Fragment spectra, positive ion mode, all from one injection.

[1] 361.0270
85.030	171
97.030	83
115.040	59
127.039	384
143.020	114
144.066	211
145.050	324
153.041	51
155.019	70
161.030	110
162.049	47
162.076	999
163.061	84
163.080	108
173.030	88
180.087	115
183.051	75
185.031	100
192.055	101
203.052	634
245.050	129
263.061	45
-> Low-mass fragments fit 144.066 C6H10NO3+, 115.040 C5H7O3+. Formula: undetermined. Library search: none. Retention 0.2 min.

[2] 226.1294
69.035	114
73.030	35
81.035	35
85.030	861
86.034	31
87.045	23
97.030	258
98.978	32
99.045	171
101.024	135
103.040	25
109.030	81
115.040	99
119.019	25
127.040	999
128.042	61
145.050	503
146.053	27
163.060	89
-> [M+NH4]+ of C8H16O6; a weak lead is Eleutheroside C, CCOC1OC(CO)C(O)C(O)C1O or something close to it. Class: Organooxygen compounds. Retention 0.4 min.
Peak assignments: 163.060 = C6H11O5+ (loss of C2H9NO); 145.050 = C6H9O4+ (loss of C2H11NO2); 127.040 = C6H7O3+ (loss of C2H13NO3); 115.040 = C5H7O3+; 109.030 = C6H5O2+; 101.024 = C4H5O3+; 99.045 = C5H7O2+; 85.030 = C4H5O2+
Structure candidates for C8H16O6 [M+NH4]+, most likely first: Eleutheroside C, CCOC1OC(CO)C(O)C(O)C1O (0.60); 5-ethoxy-2-(hydroxymethyl)oxane-3,4,5-triol, CCOC1(O)COC(CO)C(O)C1O (0.05); not listed (0.35)

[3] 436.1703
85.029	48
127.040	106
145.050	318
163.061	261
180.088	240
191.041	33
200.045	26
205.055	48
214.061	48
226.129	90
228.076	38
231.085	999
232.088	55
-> Low-mass fragments fit 145.050 C6H9O4+, 127.040 C6H7O3+. Formula: undetermined. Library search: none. Retention 0.5 min.

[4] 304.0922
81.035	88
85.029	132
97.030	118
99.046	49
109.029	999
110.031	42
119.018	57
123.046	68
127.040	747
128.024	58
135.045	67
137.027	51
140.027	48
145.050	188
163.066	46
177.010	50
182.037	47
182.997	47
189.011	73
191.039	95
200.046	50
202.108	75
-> Low-mass fragments fit 127.040 C6H7O3+, 109.029 C6H5O2+, 97.030 C5H5O2+, 85.029 C4H5O2+. Ranked ion formulas (unconfirmed): C10H20NNaO6P+ 0.09. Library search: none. Retention 0.5 min.

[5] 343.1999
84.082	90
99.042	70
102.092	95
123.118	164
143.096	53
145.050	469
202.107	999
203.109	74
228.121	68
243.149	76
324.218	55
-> Low-mass fragments fit 123.118 C9H15+, 102.092 C5H12NO+. Formula: undetermined. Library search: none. Retention 3.4 min.

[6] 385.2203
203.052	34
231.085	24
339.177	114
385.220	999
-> Ion C18H34NaO7+, likely [M+Na]+ of C18H34O7; structure open. Retention 4.3 min.

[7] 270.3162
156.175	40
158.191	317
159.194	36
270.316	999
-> Likely Dimethyldioctylammonium, CCCCCCCC[N+](C)(C)CCCCCCCC (C18H40N, [M]+). Class: Organonitrogen compounds. Retention 6.7 min.
Peak assignments: 270.316 = C18H40N+ (precursor); 158.191 = C10H24N+; 156.175 = C10H22N+
Structure candidates for C18H40N [M]+, most likely first: Dimethyldioctylammonium, CCCCCCCC[N+](C)(C)CCCCCCCC (0.83); not listed (0.17)

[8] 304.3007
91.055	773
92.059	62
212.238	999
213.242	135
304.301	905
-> [M]+ of C21H38N; a weak lead is Benzododecinium, CCCCCCCCCCCC[N+](C)(C)Cc1ccccc1 or something close to it. The call may need more than this one scan. Retention 6.9 min.
Peak assignments: 304.301 = C21H38N+ (precursor); 212.238 = C14H30N+ (loss of C7H8); 91.055 = C7H7+
Structure candidates for C21H38N [M]+, most likely first: Benzododecinium, CCCCCCCCCCCC[N+](C)(C)Cc1ccccc1 (0.59); not listed (0.41)

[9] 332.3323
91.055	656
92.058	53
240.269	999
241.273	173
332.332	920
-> [M]+ of C23H42N; a weak lead is Benzyl-dimethyl-tetradecylammonium, CCCCCCCCCCCCCC[N+](C)(C)Cc1ccccc1 or something close to it. The call may need more than this one scan. Retention 7.6 min.
Peak assignments: 332.332 = C23H42N+ (precursor); 240.269 = C16H34N+ (loss of C7H8); 91.055 = C7H7+
Structure candidates for C23H42N [M]+, most likely first: Benzyl-dimethyl-tetradecylammonium, CCCCCCCCCCCCCC[N+](C)(C)Cc1ccccc1 (0.62); not listed (0.38)

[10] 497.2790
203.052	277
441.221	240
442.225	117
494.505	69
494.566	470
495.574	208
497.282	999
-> Ion formula C28H43NaO4P+; adduct and structure open. Another ion of the same compound would help confirm this. Some main peaks are unassigned, so the spectrum may be mixed. Retention 8.3 min.

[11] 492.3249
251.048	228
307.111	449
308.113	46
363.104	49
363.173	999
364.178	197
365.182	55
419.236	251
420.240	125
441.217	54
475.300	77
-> [M+NH4]+ of C28H43O4P; best candidate, uncertain: bis(2,4-ditert-butylphenyl) hydrogen phosphate, CC(C)(C)c1ccc(OP(=O)(O)Oc2ccc(C(C)(C)C)cc2C(C)(C)C)c(C(C)(C)C)c1. Class: Organic phosphoric acids and derivatives. Retention 8.3 min.
Peak assignments: 475.300 = C28H44O4P+ (loss of NH3); 419.236 = C24H36O4P+ (loss of C4H11N); 363.173 = C20H28O4P+; 307.111 = C16H20O4P+; 251.048 = C12H12O4P+
Structure candidates for C28H43O4P [M+NH4]+, most likely first: bis(2,4-ditert-butylphenyl) hydrogen phosphate, CC(C)(C)c1ccc(OP(=O)(O)Oc2ccc(C(C)(C)C)cc2C(C)(C)C)c(C(C)(C)C)c1 (0.64); bis(2,6-ditert-butylphenyl) hydrogen phosphate, CC(C)(C)c1cccc(C(C)(C)C)c1OP(=O)(O)Oc1c(C(C)(C)C)cccc1C(C)(C)C (0.04); bis(3,5-ditert-butylphenyl) hydrogen phosphate, CC(C)(C)c1cc(OP(=O)(O)Oc2cc(C(C)(C)C)cc(C(C)(C)C)c2)cc(C(C)(C)C)c1 (0.03); not listed (0.29)

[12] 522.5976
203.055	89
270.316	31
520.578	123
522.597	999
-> Tentative composition C36H76N+. Retention 10.7 min.

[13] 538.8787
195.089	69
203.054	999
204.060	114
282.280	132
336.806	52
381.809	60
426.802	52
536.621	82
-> Ranked ion formulas (unconfirmed): C10H13BrNaO15S2+ 0.66. Top candidate: [M+Na]+ of C10H13BrO15S2. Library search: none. Retention 10.7 min.

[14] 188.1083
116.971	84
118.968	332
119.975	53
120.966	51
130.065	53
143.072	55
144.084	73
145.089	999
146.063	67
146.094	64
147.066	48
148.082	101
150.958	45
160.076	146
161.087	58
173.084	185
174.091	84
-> Tentative composition C12H14NO+. The call may need more than this one scan. Retention 11.0 min.
Peak assignments: 173.084 = C11H11NO+•; 160.076 = C10H10NO+ (loss of C2H4); 145.089 = C10H11N+•

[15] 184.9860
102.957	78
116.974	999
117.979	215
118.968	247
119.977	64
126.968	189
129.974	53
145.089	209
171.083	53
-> Likely inorganic or metal-containing ion. Retention 11.2 min.

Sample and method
Source given for the study: food metagenome
Mass spectrometer: maXis
Preparation in this study: Standard global foodomics ethanol extraction; C18 reversed-phase UHPLC; Bruker maXis Impact QTOF, positive polarity LC-MS/MS.
Method: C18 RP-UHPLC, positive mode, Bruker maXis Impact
Material: coca cola
Extract: ethanol extraction
Beverage category: soda
Dataset: GFOP beverage
MassIVE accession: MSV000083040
